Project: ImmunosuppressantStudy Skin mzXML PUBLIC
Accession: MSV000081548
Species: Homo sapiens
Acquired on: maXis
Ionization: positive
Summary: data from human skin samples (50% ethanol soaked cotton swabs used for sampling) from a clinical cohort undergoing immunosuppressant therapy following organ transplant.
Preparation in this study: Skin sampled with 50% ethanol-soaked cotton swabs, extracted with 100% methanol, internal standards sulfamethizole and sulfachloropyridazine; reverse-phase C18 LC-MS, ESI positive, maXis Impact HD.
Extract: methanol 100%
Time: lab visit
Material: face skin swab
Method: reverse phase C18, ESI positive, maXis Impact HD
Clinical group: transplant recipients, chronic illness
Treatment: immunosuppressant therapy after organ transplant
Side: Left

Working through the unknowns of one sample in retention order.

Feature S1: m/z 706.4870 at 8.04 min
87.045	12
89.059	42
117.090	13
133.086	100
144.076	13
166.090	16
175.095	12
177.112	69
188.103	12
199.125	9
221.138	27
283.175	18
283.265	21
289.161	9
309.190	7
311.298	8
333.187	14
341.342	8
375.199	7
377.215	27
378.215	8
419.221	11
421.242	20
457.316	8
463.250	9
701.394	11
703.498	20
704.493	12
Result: Low-mass fragments fit 144.076 C5H10N3O2+, 89.059 C4H9O2+, 87.045 C4H7O2+. No confident formula. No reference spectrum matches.

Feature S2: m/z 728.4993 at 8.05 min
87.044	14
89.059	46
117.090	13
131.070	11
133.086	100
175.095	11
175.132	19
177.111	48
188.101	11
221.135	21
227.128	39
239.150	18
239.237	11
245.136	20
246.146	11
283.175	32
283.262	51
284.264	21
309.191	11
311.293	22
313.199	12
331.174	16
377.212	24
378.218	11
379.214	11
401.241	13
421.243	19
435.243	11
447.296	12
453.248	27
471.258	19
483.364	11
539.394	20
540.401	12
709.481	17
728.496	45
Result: Low-mass fragments fit 89.059 C4H9O2+, 87.044 C4H7O2+. No confident formula. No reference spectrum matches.

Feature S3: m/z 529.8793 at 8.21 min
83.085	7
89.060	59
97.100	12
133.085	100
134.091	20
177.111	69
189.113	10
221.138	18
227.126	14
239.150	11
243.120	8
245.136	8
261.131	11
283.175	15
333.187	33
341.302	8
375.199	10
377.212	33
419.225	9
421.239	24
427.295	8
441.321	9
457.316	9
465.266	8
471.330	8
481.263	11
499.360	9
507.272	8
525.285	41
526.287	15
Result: Low-mass fragments fit 97.100 C7H13+, 89.060 C4H9O2+, 83.085 C6H11+. No confident formula. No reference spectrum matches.

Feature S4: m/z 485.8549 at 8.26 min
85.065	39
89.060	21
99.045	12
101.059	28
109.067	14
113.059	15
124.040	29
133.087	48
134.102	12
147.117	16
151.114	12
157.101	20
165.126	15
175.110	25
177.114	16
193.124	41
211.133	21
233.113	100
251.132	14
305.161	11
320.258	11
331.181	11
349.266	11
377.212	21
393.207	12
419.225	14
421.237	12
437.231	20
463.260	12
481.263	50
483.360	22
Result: Low-mass fragments fit 157.101 C12H13+, 147.117 C11H15+, 133.087 C6H13O3+, 89.060 C4H9O2+. No confident formula. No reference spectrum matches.

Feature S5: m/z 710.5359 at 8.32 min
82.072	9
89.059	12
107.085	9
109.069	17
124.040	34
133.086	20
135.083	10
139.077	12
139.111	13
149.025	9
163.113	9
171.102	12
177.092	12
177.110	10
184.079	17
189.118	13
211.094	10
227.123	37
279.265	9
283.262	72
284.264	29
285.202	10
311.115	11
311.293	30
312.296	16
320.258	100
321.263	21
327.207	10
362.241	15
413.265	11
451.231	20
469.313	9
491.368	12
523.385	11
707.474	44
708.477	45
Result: Low-mass fragments fit 124.040 C6H6NO2+, 107.085 C8H11+, 89.059 C4H9O2+. No confident formula. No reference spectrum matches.

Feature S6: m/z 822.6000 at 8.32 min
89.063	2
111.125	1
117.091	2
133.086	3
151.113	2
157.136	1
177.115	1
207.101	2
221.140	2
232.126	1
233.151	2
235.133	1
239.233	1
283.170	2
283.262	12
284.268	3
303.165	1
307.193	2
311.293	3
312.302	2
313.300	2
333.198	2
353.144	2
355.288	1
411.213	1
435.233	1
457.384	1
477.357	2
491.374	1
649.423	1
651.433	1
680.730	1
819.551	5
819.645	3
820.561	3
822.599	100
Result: Ion formula probably C47H85NO8P+.
Assigned peaks: 117.091: C6H13O2+ | 207.101: C12H15O3+ | 235.133: C14H19O3+ | 283.170: C19H23O2+ | 283.262: C18H35O2+ | 307.193: C21H25NO+• | 311.293: C20H39O2+ | 355.288: C24H37NO+• | 477.357: C29H49O5+ | 491.374: C30H51O5+ | 649.423: C37H62O7P+ | 822.599: C47H85NO8P+ precursor

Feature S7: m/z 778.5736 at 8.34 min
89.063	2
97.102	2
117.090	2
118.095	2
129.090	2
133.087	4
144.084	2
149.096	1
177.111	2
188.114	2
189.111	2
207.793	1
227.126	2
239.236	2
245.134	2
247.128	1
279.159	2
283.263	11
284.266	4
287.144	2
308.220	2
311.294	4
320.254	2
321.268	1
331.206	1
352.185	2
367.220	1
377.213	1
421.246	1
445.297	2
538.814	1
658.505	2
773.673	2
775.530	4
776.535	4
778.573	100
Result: Low-mass fragments fit 133.087 C6H13O3+, 97.102 C7H13+. No confident formula. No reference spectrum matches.

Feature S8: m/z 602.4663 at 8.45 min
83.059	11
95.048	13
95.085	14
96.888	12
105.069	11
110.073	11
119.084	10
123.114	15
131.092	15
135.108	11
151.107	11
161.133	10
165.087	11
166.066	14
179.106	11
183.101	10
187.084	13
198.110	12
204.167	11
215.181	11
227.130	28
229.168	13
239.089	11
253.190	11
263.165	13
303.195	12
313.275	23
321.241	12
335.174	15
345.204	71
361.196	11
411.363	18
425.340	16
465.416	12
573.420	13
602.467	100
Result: Low-mass fragments fit 166.066 C12H8N+, 161.133 C12H17+, 151.107 C5H15N2O3+, 95.085 C7H11+. No confident formula. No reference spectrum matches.
